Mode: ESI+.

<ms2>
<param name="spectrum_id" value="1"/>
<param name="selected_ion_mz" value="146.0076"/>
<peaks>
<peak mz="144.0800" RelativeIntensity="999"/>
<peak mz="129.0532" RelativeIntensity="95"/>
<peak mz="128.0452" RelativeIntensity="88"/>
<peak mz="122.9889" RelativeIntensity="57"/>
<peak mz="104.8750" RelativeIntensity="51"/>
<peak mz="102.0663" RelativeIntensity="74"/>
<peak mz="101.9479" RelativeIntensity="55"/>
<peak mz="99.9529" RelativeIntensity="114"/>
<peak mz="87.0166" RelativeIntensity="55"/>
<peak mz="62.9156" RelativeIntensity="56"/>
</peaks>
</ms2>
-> No confident formula. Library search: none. Observed at 13 s.

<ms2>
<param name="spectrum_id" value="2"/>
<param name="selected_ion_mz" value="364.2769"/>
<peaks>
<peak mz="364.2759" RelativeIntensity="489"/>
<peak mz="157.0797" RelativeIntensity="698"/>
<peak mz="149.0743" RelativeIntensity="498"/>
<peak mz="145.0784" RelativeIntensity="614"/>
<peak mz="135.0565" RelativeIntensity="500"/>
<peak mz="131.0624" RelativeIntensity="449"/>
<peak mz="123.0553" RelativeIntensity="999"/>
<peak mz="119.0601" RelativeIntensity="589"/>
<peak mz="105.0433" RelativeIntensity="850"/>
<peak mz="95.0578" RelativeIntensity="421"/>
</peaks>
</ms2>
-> By mass alone: 123.0553 C6H7N2O+, 119.0601 C7H7N2+. No confident formula. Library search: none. Observed at 84 s.

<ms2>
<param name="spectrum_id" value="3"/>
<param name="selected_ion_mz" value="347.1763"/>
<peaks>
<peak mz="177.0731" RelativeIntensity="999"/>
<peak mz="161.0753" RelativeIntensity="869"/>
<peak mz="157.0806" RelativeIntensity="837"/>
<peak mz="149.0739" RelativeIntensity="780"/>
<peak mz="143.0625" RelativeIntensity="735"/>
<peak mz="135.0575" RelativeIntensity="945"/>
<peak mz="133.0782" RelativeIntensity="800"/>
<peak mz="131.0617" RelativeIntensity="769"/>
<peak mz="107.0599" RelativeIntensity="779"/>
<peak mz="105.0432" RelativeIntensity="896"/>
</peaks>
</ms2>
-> By mass alone: 107.0599 C6H7N2+. No confident formula. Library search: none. Observed at 96 s.

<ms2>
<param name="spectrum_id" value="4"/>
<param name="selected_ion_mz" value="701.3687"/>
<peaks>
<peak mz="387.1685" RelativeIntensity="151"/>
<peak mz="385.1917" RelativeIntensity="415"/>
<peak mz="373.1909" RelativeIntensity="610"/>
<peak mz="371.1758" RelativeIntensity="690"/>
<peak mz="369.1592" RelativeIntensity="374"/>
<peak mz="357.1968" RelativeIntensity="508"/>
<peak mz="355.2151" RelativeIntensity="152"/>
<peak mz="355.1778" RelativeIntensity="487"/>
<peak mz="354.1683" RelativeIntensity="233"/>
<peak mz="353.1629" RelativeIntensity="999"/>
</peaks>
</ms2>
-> Formula candidates: C34H57N2O11S+ (score 0.28, explains 100%). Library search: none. Observed at 187 s.

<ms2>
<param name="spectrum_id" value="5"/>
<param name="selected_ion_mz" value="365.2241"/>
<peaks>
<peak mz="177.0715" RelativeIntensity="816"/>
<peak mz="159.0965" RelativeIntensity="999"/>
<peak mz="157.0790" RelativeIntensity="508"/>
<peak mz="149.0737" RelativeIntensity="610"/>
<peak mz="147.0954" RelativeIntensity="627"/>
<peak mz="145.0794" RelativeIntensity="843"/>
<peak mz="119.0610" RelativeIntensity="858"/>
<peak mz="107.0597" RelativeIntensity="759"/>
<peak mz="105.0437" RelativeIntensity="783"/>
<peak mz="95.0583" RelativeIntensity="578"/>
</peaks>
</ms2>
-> No confident formula. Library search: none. Observed at 237 s.

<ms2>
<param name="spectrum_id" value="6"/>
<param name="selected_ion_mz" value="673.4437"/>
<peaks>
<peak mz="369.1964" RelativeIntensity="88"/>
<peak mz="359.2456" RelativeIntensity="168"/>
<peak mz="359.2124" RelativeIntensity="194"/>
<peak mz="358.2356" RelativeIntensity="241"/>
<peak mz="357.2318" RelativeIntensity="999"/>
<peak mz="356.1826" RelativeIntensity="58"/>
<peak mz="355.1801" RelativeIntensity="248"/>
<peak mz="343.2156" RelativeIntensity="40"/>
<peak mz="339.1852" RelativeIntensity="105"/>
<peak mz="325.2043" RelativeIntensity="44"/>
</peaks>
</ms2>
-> Formula candidates: C38H61N2O8+ (score 0.34, explains 95%). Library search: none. Observed at 299 s.

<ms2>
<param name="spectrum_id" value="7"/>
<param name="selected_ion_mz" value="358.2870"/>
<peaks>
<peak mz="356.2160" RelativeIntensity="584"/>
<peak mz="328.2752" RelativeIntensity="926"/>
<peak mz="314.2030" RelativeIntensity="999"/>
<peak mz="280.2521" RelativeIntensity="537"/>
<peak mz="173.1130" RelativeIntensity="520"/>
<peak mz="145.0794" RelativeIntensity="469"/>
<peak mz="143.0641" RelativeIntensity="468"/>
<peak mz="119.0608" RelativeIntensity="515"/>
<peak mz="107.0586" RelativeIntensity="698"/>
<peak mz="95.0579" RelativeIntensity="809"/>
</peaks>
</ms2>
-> Losses from the precursor: CH2O to 328.2752. By mass alone: 119.0608 C7H7N2+. No confident formula. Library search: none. Observed at 347 s.

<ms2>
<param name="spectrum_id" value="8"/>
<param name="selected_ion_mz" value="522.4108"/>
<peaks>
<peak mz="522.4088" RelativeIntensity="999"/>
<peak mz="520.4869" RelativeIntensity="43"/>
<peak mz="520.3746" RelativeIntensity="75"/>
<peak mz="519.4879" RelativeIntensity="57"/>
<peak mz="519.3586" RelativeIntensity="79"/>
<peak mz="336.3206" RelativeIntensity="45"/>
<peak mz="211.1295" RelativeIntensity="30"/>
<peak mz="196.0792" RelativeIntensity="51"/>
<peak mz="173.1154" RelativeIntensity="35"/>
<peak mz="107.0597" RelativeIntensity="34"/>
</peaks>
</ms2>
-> No confident formula. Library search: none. Observed at 531 s.

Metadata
Sample origin: Sarcophyton glaucum
MS platform: maXis
Study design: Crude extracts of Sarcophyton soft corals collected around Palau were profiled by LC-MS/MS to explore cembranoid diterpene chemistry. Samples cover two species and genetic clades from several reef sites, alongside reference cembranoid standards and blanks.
Run details: strain: S. glaucum clade D; method: C18 reverse phase, ESI positive, maXis; latitude and longitude as deposited: 7.26 N, 134.52 E; material: soft coral crude extract; setting: Short Drop-Off, outer slope; extract: dichloromethane-methanol (1:1)
Dataset: Sarcophyton coral samples from Palau
Keywords: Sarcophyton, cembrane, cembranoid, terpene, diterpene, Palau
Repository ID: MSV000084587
